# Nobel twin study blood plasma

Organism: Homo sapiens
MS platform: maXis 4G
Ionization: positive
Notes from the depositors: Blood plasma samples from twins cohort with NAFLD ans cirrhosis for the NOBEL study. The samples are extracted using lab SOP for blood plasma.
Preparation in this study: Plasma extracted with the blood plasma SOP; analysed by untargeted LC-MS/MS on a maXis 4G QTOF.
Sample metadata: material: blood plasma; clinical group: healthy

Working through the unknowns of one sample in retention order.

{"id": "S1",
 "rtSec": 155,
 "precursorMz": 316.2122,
 "data": {"84.082": 4, "95.086": [4, "C7H11+"], "96.055": 2, "96.982": 2, "99.114": 2, "99.138": 2, "102.091": [79, "C5H12NO+"], "114.091": [3, "C6H12NO+"], "115.038": 2, "116.948": 3, "120.078": 2, "121.100": 2, "123.118": [25, "C9H15+"], "128.106": [7, "C7H14NO+"], "129.109": 2, "130.096": 2, "131.069": 2, "133.049": 3, "143.090": 2, "144.035": 3, "146.095": 2, "171.070": 2, "171.101": [18, "C9H15O3+"], "174.086": 2, "181.016": 3, "216.126": 6, "227.126": 3, "231.112": 2, "233.078": 3, "257.241": 3, "273.071": 2, "273.111": 3, "277.074": 2, "294.682": 2, "314.180": 2, "316.212": [100, "C16H30NO5+ (precursor)"]}}
-> Ion C16H30NO5+, likely [M+H]+ of C16H29NO5; structure open. (p = 0.79).
Chance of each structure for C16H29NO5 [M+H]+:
- COC(=O)CCC(=O)OCCN1C(C)(C)CC(O)CC1(C)C: 0.39
- C=C(CC(=O)OC)OOCCN1C(C)(C)CC(O)CC1(C)C: 0.04
- other: 0.57

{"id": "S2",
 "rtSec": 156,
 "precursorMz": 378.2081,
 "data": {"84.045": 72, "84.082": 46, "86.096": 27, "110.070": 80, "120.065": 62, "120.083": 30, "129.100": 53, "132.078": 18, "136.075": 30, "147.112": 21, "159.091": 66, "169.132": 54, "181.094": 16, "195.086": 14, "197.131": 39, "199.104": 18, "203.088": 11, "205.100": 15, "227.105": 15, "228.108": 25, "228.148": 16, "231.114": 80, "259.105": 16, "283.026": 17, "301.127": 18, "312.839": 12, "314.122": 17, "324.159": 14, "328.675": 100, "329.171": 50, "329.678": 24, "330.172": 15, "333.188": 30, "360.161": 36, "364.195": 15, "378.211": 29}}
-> Neutral losses: CH3NO to 333.188. Fragments with one fitting formula: 120.065 C4H10NO3+, 86.096 C5H12N+, 84.045 C4H6NO+. Commonly read as 86.096 (leucine or isoleucine immonium), 84.045 (glutamate or glutamine fragment), though other structures fit.

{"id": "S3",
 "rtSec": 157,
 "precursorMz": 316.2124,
 "data": {"81.069": 3, "84.081": [3, "C5H10N+"], "102.092": [56, "C5H12NO+"], "103.094": 1, "115.043": 2, "123.118": [14, "C9H15+"], "124.122": 5, "128.107": [4, "C7H14NO+"], "133.051": 1, "165.112": 1, "171.099": 4, "184.014": 1, "184.171": 2, "188.069": 2, "255.116": 1, "256.174": 1, "297.127": 2, "316.212": [100, "C16H30NO5+ (precursor)"]}}
-> Ion formula probably C16H30NO5+. A better scan would help confirm this. (p = 0.80).
Chance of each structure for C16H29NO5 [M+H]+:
- COC(=O)CCC(=O)OCCN1C(C)(C)CC(O)CC1(C)C: 0.28
- COC(=O)CCC(=O)OCCN1C(C)(C)CCC(O)C1(C)C: 0.04
- other: 0.68

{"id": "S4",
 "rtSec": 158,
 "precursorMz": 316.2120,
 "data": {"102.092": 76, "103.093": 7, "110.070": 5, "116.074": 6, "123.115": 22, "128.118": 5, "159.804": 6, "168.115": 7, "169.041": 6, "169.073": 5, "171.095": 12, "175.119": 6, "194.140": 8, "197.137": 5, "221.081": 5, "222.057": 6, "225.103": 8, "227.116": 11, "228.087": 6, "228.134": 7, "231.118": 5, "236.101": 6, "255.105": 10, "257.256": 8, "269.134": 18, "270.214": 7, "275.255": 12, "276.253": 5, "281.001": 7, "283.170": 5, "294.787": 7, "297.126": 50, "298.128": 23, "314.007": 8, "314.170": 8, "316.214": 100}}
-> Ion formula probably C16H30NO5+.

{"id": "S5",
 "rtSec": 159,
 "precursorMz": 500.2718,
 "data": {"84.080": [9, "C5H10N+"], "104.054": 12, "110.070": 5, "116.072": 8, "138.090": 5, "146.118": [6, "C7H16NO2+"], "147.111": 9, "158.994": 6, "173.093": [100, "C7H13N2O3+"], "174.095": 6, "184.098": 6, "193.103": 6, "201.127": [19, "C14H17O+"], "203.105": 5, "218.054": 6, "229.119": [30, "C10H17N2O4+"], "245.124": [5, "C9H17N4O4+"], "247.106": 5, "258.005": 8, "293.080": 6, "299.102": 6, "300.186": 5, "308.725": 9, "315.170": 6, "316.165": 8, "319.074": 5, "328.196": [14, "C13H30NO8+"], "334.735": 7, "360.207": 6, "407.794": 6, "420.209": [5, "C16H30N5O8+ (loss of C6H8)"], "449.969": 6, "465.255": 7, "482.940": 7, "487.258": 5, "498.162": 5}}
-> Ion C22H38N5O8+, likely [M+H]+ of C22H37N5O8; structure open. A better scan would help confirm this. (p = 0.91)

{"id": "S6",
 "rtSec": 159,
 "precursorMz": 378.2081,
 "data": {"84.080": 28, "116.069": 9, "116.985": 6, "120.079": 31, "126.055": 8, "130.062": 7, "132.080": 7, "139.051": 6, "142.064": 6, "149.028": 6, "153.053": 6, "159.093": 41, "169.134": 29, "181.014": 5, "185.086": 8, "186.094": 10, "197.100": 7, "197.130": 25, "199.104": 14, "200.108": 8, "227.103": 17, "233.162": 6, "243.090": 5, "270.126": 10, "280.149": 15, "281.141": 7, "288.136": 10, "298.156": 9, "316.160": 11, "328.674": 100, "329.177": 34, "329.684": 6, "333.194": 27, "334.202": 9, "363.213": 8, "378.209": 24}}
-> Fragments with one fitting formula: 169.134 C9H17N2O+, 126.055 C6H8NO2+.

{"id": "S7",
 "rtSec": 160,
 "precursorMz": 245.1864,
 "data": {"84.042": 3, "86.096": [100, "C5H12N+"], "87.099": 13, "132.099": 3, "133.103": 2, "161.015": 2, "197.129": 3, "198.132": 12, "227.148": 2, "245.188": [23, "C12H25N2O3+ (precursor)"]}}
-> Tentatively Leucylleucine, CC(C)CC(N)C(=O)NC(CC(C)C)C(=O)O or a related isomer (C12H24N2O3, [M+H]+). Class: Carboxylic acids and derivatives. A better scan would help confirm this. (p = 0.52).
Chance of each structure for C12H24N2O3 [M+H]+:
- Leucylleucine, CC(C)CC(N)C(=O)NC(CC(C)C)C(=O)O: 0.32
- H-Leu-Ile-OH, CCC(C)C(NC(=O)C(N)CC(C)C)C(=O)O: 0.11
- H-Ile-Leu-OH, CCC(C)C(N)C(=O)NC(CC(C)C)C(=O)O: 0.04
- other: 0.53

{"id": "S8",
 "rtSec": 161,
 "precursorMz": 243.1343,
 "data": {"84.045": [46, "C4H6NO+"], "86.097": [100, "C5H12N+"], "86.119": 4, "95.082": 4, "102.092": [6, "C5H12NO+"], "103.097": 5, "113.070": 5, "123.076": [4, "C3H11N2O3+"], "123.105": 4, "129.067": 6, "130.051": 5, "131.874": 4, "132.054": 4, "132.102": [90, "C6H14NO2+"], "133.104": 4, "141.069": 3, "145.052": 4, "146.981": 4, "147.077": [4, "C5H11N2O3+ (loss of C6H8O)"], "156.143": 6, "158.978": 4, "164.010": 5, "171.125": 10, "179.085": 3, "179.109": 4, "182.156": 4, "183.101": 3, "197.019": 3, "197.131": 90, "198.131": 19, "198.930": 6, "202.105": 9, "217.046": 3, "225.126": 4, "228.112": 3, "243.135": [65, "C11H19N2O4+ (precursor)"]}}
-> Ion C11H19N2O4+, likely [M+H]+ of C11H18N2O4; structure open. A better scan would help confirm this. (p = 0.72)

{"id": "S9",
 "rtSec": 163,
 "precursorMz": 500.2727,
 "data": {"75.065": 7, "88.040": 6, "95.061": [6, "C5H7N2+"], "102.053": 7, "127.040": 7, "129.103": 12, "135.030": [8, "C5H3N4O+"], "173.092": [100, "C7H13N2O3+"], "176.120": 8, "185.060": [7, "C12H9O2+"], "197.129": [9, "C10H17N2O2+"], "201.124": [18, "C9H17N2O3+"], "202.132": 8, "203.060": 7, "211.047": 7, "213.114": [7, "C12H13N4+"], "229.115": [14, "C5H17N4O6+"], "263.140": [7, "C14H19N2O3+"], "275.083": 9, "315.079": 6, "323.022": 12, "328.185": 11, "333.157": 6, "335.033": 9, "339.042": 9, "341.181": 14, "342.171": [7, "C20H24NO4+"], "362.685": 8, "404.227": 7, "407.290": 7, "415.169": [10, "C16H25N5O8+•"], "429.288": 6, "436.216": 8, "469.239": 7, "495.583": 9, "498.276": 8}}
-> Ion C22H38N5O8+, likely [M+H]+ of C22H37N5O8; structure open. A better scan would help confirm this. (p = 0.87)

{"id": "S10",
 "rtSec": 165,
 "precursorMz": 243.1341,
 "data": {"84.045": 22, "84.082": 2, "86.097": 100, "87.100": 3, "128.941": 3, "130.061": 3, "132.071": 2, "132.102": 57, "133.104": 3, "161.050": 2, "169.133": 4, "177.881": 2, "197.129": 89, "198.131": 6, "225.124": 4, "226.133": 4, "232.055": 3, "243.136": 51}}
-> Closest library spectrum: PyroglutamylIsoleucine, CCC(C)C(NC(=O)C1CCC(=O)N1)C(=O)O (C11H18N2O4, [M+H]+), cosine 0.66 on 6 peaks; too weak to name it. Tentative formulas, best first: C11H19N2O4+ (49% of fragment height). Top candidate: [M+H]+ of C11H18N2O4. Under C11H19N2O4+: peaks explained: 225.124 C11H17N2O3+, 197.129 C10H17N2O2+, 169.133 C9H17N2O+, 132.102 C6H14NO2+, 86.097 C5H12N+, 84.045 C4H6NO+. Neutral losses: CH2O2 to 197.129.

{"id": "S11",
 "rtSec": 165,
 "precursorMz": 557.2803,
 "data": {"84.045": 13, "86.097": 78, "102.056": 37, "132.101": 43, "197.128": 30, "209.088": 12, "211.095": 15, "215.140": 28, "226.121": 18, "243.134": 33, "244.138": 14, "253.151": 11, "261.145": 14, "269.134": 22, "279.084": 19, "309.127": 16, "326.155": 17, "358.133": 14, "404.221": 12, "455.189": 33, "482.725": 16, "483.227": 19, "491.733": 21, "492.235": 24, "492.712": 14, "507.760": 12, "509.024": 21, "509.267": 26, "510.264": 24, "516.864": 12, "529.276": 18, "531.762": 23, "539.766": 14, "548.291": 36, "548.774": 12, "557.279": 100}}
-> Fragments with one fitting formula: 86.097 C5H12N+, 84.045 C4H6NO+. Commonly read as 86.097 (leucine or isoleucine immonium), 84.045 (glutamate or glutamine fragment), though other structures fit.

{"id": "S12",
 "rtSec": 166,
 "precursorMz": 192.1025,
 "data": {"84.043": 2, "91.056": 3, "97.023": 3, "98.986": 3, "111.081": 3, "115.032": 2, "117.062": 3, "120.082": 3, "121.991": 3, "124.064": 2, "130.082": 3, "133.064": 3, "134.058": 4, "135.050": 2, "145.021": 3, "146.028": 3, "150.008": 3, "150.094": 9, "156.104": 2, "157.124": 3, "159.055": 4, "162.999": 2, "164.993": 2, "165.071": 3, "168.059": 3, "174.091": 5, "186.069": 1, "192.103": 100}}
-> Ion formula C11H14NO2+; adduct and structure open. A better scan would help confirm this.

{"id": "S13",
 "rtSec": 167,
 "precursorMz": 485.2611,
 "data": {"84.045": [6, "C4H6NO+"], "86.096": 3, "129.064": 3, "132.102": [17, "C6H14NO2+"], "197.129": [16, "C10H17N2O2+"], "210.109": 2, "243.135": [100, "C11H19N2O4+"], "244.137": 15, "245.145": 2, "245.186": 3, "301.075": 5}}
-> Ion formula probably C22H37N4O8+. A better scan would help confirm this. (p = 0.88)

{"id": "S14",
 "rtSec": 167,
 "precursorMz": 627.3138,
 "data": {"101.070": [4, "C4H9N2O+"], "120.080": [13, "C8H10N+"], "126.054": 9, "127.059": 4, "129.102": [5, "C6H13N2O+"], "145.095": 6, "159.090": 8, "169.134": [8, "C9H17N2O+"], "188.069": [13, "C9H8N4O+•"], "195.114": 6, "197.128": [16, "C10H17N2O2+"], "199.107": [22, "C9H15N2O3+"], "204.091": 4, "204.133": 7, "205.096": 5, "227.102": [16, "C10H15N2O4+"], "289.945": 4, "291.167": [5, "C11H23N4O5+"], "296.167": 4, "316.128": [13, "C16H18N3O4+"], "325.157": 4, "342.171": 5, "343.166": 5, "358.189": 5, "379.160": [6, "C17H23N4O6+"], "386.680": 6, "395.234": [5, "C24H31N2O3+"], "396.182": 4, "424.217": 4, "431.194": 30, "494.167": [7, "C26H26N2O8+•"], "522.743": 5, "528.241": 46, "529.251": 9, "625.051": 4, "627.313": [100, "C31H43N6O8+ (precursor)"]}}
-> Ion C31H43N6O8+, likely [M+H]+ of C31H42N6O8; structure open. A better scan would help confirm this. (p = 0.87).
Chance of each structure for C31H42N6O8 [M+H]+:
- CC(C)C(N)C(=O)N1CCCC1C(=O)N1CCCC1C(=O)NC(CCC(=O)O)C(=O)NC(Cc1c[nH]c2ccccc12)C(=O)O (in silico): 0.19
- other: 0.81

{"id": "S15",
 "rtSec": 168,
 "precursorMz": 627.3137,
 "data": {"84.083": 6, "120.083": 13, "126.053": 3, "130.065": [6, "C9H8N+"], "169.133": 13, "188.072": 6, "195.113": [6, "C10H15N2O2+"], "197.131": 10, "199.112": [6, "C14H15O+"], "204.132": 7, "213.083": [4, "C4H13N4O6+"], "213.135": [4, "C9H17N4O2+"], "217.080": 4, "227.104": [14, "C11H11N6+"], "243.139": 4, "277.143": [6, "C16H21O4+"], "296.159": 6, "296.192": [4, "C10H26N5O5+"], "299.159": 5, "305.186": [4, "C17H25N2O3+"], "316.129": [8, "C16H18N3O4+"], "342.162": [5, "C10H24N5O8+"], "383.727": 4, "386.670": 7, "423.223": [4, "C20H31N4O6+"], "431.192": [14, "C21H27N4O6+"], "432.209": [4, "C17H30N5O8+"], "528.157": 4, "528.190": 4, "528.249": 49, "529.252": 9, "530.243": 4, "548.884": 5, "615.345": 4, "624.034": 7, "627.315": [100, "C31H43N6O8+ (precursor)"]}}
-> Ion C31H43N6O8+, likely [M+H]+ of C31H42N6O8; structure open. A better scan would help confirm this. (p = 0.84).
Chance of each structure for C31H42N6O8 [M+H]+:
- CC(C)C(N)C(=O)N1CCCC1C(=O)N1CCCC1C(=O)NC(CCC(=O)O)C(=O)NC(Cc1c[nH]c2ccccc12)C(=O)O (in silico): 0.19
- other: 0.81
